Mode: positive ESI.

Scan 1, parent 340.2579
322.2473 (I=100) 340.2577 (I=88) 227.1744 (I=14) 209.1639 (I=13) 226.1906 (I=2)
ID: [M+H]+ of C18H33N3O3, probably O=C1CCCCCNC(=O)CCCCCNC(=O)CCCCCN1. Class: Lactams. It comes off at 3.3 min.
Assigned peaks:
- 340.2577 C18H34N3O3+ precursor
- 322.2473 C18H32N3O2+
- 227.1744 C12H23N2O2+
- 209.1639 C12H21N2O+
Candidates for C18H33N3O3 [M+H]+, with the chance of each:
- O=C1CCCCCNC(=O)CCCCCNC(=O)CCCCCN1 75%
- none of these 25%

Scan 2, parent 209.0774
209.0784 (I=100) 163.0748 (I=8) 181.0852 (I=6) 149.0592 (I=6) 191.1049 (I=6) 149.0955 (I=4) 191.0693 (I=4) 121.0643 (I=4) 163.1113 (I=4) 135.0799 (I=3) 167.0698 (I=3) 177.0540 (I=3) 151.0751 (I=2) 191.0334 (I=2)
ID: Best ion formula, uncertain: C9H14NaO4+. Possibly formed in the source. It comes off at 3.4 min.

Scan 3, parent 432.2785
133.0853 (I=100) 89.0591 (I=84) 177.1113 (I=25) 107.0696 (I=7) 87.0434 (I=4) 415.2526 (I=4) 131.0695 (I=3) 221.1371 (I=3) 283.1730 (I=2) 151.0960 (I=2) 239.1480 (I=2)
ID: [M+NH4]+ of C18H38O10, probably Nonaethylene glycol, OCCOCCOCCOCCOCCOCCOCCOCCOCCO. Class: Organooxygen compounds. It comes off at 3.4 min.
Assigned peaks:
- 415.2526 C18H39O10+
- 177.1113 C8H17O4+
- 133.0853 C6H13O3+
- 107.0696 C4H11O3+
- 89.0591 C4H9O2+
- 87.0434 C4H7O2+
Candidates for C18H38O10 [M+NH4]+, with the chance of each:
- Nonaethylene glycol, OCCOCCOCCOCCOCCOCCOCCOCCOCCO 88%
- none of these 12%

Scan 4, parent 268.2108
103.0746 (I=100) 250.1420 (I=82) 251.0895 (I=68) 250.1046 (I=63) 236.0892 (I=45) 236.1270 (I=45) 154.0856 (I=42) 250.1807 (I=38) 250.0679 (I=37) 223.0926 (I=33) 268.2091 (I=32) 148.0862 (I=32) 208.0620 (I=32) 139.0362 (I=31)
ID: Best ion formula, uncertain: C12H30NO5+. It comes off at 3.4 min.

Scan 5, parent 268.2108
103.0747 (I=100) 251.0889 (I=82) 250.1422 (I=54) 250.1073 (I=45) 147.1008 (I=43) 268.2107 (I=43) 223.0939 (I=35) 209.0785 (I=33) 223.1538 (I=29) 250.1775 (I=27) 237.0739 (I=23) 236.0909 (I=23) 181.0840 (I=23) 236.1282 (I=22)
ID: Best ion formula, uncertain: C12H30NO5+. It comes off at 3.4 min.

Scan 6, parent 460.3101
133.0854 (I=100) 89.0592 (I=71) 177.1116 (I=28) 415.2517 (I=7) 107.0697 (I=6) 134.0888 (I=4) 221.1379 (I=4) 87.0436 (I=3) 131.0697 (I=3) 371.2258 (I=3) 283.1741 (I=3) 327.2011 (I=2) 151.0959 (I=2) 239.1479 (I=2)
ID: Tentatively PEG-10EO, CCOCCOCCOCCOCCOCCOCCOCCOCCOCCO (C20H42O10, [M+NH4]+). Class: Organooxygen compounds. It comes off at 3.5 min.
Assigned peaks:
- 415.2517 C18H39O10+
- 177.1116 C8H17O4+
- 133.0854 C6H13O3+
- 107.0697 C4H11O3+
- 89.0592 C4H9O2+
Candidates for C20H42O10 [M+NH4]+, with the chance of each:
- PEG-10EO, CCOCCOCCOCCOCCOCCOCCOCCOCCOCCO 55%
- none of these 45%

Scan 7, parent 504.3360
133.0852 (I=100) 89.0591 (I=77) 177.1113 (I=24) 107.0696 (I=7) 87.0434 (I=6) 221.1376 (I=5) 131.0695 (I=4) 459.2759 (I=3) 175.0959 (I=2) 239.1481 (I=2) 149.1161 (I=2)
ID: Tentatively CCOCCOCCOCCOCCOCCOCCOCCOCCOCCOCCO (C22H46O11, [M+NH4]+). Class: Organooxygen compounds. It comes off at 3.6 min.
Assigned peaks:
- 221.1376 C10H21O5+
- 177.1113 C8H17O4+
- 133.0852 C6H13O3+
- 131.0695 C6H11O3+
- 107.0696 C4H11O3+
- 89.0591 C4H9O2+
- 87.0434 C4H7O2+
Candidates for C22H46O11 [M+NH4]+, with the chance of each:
- CCOCCOCCOCCOCCOCCOCCOCCOCCOCCOCCO 64%
- OCCOCCOCCOCCOCCCCOCCOCCOCCOCCOCCO 3%
- none of these 33%

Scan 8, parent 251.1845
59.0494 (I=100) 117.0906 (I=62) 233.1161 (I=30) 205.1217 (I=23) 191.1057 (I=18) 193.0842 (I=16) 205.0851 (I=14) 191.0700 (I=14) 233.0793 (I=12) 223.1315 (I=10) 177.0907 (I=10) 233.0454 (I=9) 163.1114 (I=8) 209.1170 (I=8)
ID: Tentatively Tetrapropylene glycol, CC(O)COC(C)COC(C)COC(C)CO or a related isomer (C12H26O5, [M+H]+). Class: Organooxygen compounds. It comes off at 4.1 min.
Assigned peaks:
- 163.1114 C11H15O+
- 117.0906 C6H13O2+
- 59.0494 C3H7O+
Candidates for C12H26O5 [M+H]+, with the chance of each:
- Tetrapropylene glycol, CC(O)COC(C)COC(C)COC(C)CO 26%
- CC(O)COCC(C)OC(C)COCC(C)O 11%
- none of these 63%

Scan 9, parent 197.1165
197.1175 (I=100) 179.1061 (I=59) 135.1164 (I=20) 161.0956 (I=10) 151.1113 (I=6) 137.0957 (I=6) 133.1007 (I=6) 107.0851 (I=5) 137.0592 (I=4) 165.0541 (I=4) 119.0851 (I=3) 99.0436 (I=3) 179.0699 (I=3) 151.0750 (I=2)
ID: [M+H]+ of C11H16O3; probably Loliolide, CC1(C)CC(O)CC2(C)OC(=O)C=C12 or a near isomer. Class: Benzofurans. It comes off at 4.3 min.
Assigned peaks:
- 197.1175 C11H17O3+ precursor
- 179.1061 C11H15O2+
- 161.0956 C11H13O+
- 151.1113 C10H15O+
- 151.0750 C9H11O2+
- 137.0957 C9H13O+
- 137.0592 C8H9O2+
- 135.1164 C10H15+
- 133.1007 C10H13+
- 119.0851 C9H11+
- 107.0851 C8H11+
- 99.0436 C5H7O2+
Candidates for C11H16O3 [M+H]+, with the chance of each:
- Loliolide, CC1(C)CC(O)CC2(C)OC(=O)C=C12 43%
- none of these 57%

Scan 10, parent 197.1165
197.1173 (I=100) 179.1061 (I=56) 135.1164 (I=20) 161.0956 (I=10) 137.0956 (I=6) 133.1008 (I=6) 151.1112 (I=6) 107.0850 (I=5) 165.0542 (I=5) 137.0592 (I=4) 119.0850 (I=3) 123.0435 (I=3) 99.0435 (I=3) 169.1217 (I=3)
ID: [M+H]+ of C11H16O3; probably Loliolide, CC1(C)CC(O)CC2(C)OC(=O)C=C12 or a near isomer. Class: Benzofurans. It comes off at 4.3 min.
Assigned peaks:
- 197.1173 C11H17O3+ precursor
- 179.1061 C11H15O2+
- 169.1217 C10H17O2+
- 161.0956 C11H13O+
- 151.1112 C10H15O+
- 137.0956 C9H13O+
- 137.0592 C8H9O2+
- 135.1164 C10H15+
- 133.1008 C10H13+
- 123.0435 C7H7O2+
- 119.0850 C9H11+
- 107.0850 C8H11+
- 99.0435 C5H7O2+
Candidates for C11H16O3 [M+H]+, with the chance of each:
- Loliolide, CC1(C)CC(O)CC2(C)OC(=O)C=C12 43%
- none of these 57%

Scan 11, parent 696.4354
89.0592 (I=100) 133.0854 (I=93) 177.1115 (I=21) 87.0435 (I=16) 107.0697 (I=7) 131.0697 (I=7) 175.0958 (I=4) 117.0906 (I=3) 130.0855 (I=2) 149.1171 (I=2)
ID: [M+NH4]+ of C30H62O16, probably HO-PEG15-OH, OCCOCCOCCOCCOCCOCCOCCOCCOCCOCCOCCOCCOCCOCCOCCO. Class: Organooxygen compounds. It comes off at 4.4 min.
Assigned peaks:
- 177.1115 C8H17O4+
- 175.0958 C8H15O4+
- 133.0854 C6H13O3+
- 131.0697 C6H11O3+
- 107.0697 C4H11O3+
- 89.0592 C4H9O2+
- 87.0435 C4H7O2+
Candidates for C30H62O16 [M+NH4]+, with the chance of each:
- HO-PEG15-OH, OCCOCCOCCOCCOCCOCCOCCOCCOCCOCCOCCOCCOCCOCCOCCO 89%
- none of these 11%

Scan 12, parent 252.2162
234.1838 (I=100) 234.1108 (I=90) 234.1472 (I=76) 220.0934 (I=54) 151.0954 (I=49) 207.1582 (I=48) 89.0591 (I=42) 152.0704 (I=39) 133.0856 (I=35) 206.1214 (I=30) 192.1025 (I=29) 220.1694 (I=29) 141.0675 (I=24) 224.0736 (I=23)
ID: The ion is C12H30NO4+. This scan alone may not settle the call. It comes off at 4.8 min.

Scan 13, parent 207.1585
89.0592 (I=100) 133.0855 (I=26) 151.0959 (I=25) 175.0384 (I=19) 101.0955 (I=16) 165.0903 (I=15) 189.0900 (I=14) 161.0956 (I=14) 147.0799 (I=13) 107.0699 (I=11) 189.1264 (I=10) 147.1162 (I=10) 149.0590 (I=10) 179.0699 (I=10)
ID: Tentatively Triethylene glycol monobutyl ether, CCCCOCCOCCOCCO (C10H22O4, [M+H]+). Class: Organooxygen compounds. It comes off at 4.8 min.
Assigned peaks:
- 151.0959 C6H15O4+
- 133.0855 C6H13O3+
- 107.0699 C4H11O3+
- 101.0955 C6H13O+
- 89.0592 C4H9O2+
Candidates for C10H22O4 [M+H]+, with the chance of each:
- Triethylene glycol monobutyl ether, CCCCOCCOCCOCCO 64%
- none of these 36%

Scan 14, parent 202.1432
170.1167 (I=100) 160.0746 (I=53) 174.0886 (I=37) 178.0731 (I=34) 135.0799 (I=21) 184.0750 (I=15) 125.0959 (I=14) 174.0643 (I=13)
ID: Best ion formula, uncertain: C10H20NO3+. It comes off at 4.9 min.

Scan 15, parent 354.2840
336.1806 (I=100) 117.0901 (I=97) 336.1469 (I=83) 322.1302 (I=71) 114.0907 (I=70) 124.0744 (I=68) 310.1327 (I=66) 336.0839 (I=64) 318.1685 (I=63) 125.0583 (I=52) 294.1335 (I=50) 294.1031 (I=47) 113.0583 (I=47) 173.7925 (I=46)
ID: The ion is C17H40NO6+. This scan alone may not settle the call. It comes off at 4.9 min.

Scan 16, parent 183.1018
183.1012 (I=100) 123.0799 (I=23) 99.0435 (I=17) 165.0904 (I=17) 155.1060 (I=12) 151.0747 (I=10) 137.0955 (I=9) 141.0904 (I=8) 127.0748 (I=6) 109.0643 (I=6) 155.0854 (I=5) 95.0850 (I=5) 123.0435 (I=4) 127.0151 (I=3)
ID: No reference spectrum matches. No formula scored well. Neutral losses: H2O to 165.0904, CO to 155.1060, CH4O to 151.0747, C2H4O2 to 123.0799. By mass alone: 165.0904 C10H13O2+, 155.1060 C9H15O2+, 151.0747 C9H11O2+, 141.0904 C8H13O2+, 137.0955 C9H13O+, 127.0748 C7H11O2+, 123.0799 C8H11O+, 123.0435 C7H7O2+, 109.0643 C7H9O+, 99.0435 C5H7O2+, 95.0850 C7H11+. It comes off at 5.0 min.

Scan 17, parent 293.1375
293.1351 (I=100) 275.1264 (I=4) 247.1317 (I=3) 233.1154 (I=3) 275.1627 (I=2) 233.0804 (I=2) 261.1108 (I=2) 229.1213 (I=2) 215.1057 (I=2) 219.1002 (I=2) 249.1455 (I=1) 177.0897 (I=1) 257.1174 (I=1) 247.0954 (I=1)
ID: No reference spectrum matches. No formula scored well. Neutral losses: H2O to 275.1264, CH4O to 261.1108, CH2O2 to 247.1317, C2H4O2 to 233.1154. It comes off at 5.0 min.

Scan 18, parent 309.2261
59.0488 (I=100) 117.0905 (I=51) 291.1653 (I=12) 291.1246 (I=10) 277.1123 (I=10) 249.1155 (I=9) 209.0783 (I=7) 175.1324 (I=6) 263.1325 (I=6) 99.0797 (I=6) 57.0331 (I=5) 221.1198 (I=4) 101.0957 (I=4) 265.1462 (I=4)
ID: [M+H]+ of C15H32O6; probably PPG (5), CC(O)COC(C)COC(C)COC(C)COC(C)CO or a near isomer. This scan alone may not settle the call. It comes off at 5.1 min.
Assigned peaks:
- 175.1324 C9H19O3+
- 117.0905 C6H13O2+
- 99.0797 C6H11O+
- 59.0488 C3H7O+
- 57.0331 C3H5O+
Candidates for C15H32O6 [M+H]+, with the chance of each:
- PPG (5), CC(O)COC(C)COC(C)COC(C)COC(C)CO 43%
- CC(O)COC(C)COCC(C)OCC(C)OCC(C)O 7%
- none of these 50%

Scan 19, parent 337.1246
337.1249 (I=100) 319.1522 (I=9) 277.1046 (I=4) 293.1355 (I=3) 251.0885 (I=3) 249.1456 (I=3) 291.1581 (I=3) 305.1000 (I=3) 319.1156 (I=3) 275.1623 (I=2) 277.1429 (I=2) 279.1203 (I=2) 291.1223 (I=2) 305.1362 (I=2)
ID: Ion C15H22NaO7+, likely [M+Na]+ of C15H22O7; structure open. It comes off at 5.1 min.

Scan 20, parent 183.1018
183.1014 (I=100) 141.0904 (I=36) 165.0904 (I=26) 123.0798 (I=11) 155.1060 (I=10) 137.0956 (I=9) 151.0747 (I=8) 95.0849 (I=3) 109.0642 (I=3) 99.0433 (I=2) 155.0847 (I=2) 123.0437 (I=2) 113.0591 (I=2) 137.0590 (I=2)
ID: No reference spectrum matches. No formula scored well. Neutral losses: H2O to 165.0904, CO to 155.1060, C2H2O to 141.0904, C2H4O2 to 123.0798. By mass alone: 165.0904 C10H13O2+, 155.1060 C9H15O2+, 155.0847 C12H11+, 151.0747 C9H11O2+, 141.0904 C8H13O2+, 137.0956 C9H13O+, 123.0798 C8H11O+, 123.0437 C7H7O2+, 109.0642 C7H9O+, 99.0433 C5H7O2+, 95.0849 C7H11+. It comes off at 5.2 min.

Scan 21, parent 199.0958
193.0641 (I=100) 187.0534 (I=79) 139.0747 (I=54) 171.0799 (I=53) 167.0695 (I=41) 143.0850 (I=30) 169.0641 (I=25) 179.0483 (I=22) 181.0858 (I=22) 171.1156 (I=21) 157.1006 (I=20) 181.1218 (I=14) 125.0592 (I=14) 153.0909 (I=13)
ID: Ion C10H15O4+, likely [M+H]+ of C10H14O4; structure open. It comes off at 5.4 min.

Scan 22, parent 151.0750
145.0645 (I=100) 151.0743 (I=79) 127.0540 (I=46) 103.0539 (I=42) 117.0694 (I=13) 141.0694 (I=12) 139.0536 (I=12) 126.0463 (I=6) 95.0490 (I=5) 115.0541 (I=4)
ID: The ion is C9H11O2+. It comes off at 5.5 min.

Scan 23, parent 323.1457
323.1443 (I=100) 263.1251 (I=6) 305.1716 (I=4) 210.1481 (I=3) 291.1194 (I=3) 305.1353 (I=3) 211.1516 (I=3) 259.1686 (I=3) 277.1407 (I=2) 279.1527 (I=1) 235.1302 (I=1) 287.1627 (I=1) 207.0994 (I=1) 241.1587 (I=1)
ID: Ion C15H24NaO6+, likely [M+Na]+ of C15H24O6; structure open. This scan alone may not settle the call. It comes off at 5.5 min.
Assigned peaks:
- 323.1443 C15H24NaO6+ precursor
- 305.1353 C15H22NaO5+
- 291.1194 C14H20NaO5+
- 277.1407 C14H22NaO4+
- 263.1251 C13H20NaO4+
- 235.1302 C12H20NaO3+

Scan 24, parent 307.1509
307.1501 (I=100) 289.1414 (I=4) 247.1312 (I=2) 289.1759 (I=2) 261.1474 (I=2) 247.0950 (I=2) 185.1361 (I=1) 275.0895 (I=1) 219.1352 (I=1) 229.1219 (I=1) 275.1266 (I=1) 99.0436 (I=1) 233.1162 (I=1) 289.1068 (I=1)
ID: Best ion formula, uncertain: C15H24NaO5+. Possibly formed in the source. It comes off at 5.5 min.

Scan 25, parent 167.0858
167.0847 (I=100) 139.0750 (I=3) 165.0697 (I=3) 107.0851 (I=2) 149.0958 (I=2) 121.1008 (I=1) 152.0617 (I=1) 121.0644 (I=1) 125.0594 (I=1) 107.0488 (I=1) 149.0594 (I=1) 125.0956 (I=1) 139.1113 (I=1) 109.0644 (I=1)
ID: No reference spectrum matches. No formula scored well. By mass alone: 165.0697 C13H9+. It comes off at 5.5 min.

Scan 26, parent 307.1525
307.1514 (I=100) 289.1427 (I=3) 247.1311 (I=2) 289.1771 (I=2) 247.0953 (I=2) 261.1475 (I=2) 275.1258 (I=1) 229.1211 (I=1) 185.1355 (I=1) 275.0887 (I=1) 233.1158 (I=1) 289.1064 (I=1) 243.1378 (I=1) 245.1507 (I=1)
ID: Best ion formula, uncertain: C17H23O5+. Possibly formed in the source. It comes off at 5.7 min.
Assigned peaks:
- 307.1514 C17H23O5+ precursor
- 289.1427 C17H21O4+
- 275.1258 C16H19O4+
- 261.1475 C16H21O3+
- 247.1311 C15H19O3+
- 247.0953 C14H15O4+
- 243.1378 C16H19O2+
- 233.1158 C14H17O3+
- 229.1211 C15H17O2+

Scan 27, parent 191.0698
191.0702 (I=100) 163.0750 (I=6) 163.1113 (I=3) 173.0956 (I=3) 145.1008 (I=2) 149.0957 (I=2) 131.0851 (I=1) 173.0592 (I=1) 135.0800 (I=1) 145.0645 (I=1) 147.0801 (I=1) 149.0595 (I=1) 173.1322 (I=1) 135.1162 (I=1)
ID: Best ion formula, uncertain: C11H11O3+. It comes off at 5.7 min.
Assigned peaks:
- 191.0702 C11H11O3+ precursor
- 173.0592 C11H9O2+
- 163.0750 C10H11O2+
- 149.0595 C9H9O2+
- 147.0801 C10H11O+
- 145.0645 C10H9O+
- 135.0800 C9H11O+

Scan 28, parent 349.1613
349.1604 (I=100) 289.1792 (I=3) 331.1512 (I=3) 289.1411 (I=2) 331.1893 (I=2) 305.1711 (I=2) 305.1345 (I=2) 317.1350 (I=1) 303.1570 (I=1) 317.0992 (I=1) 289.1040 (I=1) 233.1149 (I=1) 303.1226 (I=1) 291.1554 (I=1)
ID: Best ion formula, uncertain: C17H26NaO6+. It comes off at 5.7 min.
Assigned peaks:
- 349.1604 C17H26NaO6+ precursor
- 331.1512 C17H24NaO5+
- 317.1350 C16H22NaO5+
- 305.1711 C16H26NaO4+
- 305.1345 C15H22NaO5+
- 291.1554 C15H24NaO4+
- 289.1040 C14H18NaO5+

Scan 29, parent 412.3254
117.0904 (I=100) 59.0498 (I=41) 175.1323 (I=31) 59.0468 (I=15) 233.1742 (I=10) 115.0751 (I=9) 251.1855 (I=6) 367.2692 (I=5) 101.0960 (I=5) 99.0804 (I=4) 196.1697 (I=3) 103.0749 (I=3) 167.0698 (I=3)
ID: Ion C20H46NO7+, likely [M+NH4]+ of C20H42O7; structure open. Class: Organooxygen compounds. It comes off at 5.8 min.
Assigned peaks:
- 175.1323 C9H19O3+
- 117.0904 C6H13O2+
- 115.0751 C6H11O2+
- 101.0960 C6H13O+
- 99.0804 C6H11O+
- 59.0498 C3H7O+
Candidates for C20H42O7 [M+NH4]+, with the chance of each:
- CCOC(C)COC(C)COC(C)COC(C)COC(C)COC(C)CO 34%
- CCOCC(C)OCC(C)OCC(C)OCC(C)OCC(C)OCC(C)O 25%
- none of these 41%

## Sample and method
Source given for the study: environmental samples
Acquired on: LTQ Orbitrap Elite
Study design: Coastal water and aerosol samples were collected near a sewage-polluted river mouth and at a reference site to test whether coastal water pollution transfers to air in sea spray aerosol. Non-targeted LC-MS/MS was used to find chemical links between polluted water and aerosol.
This injection: material: sea spray aerosol on filter
Dataset: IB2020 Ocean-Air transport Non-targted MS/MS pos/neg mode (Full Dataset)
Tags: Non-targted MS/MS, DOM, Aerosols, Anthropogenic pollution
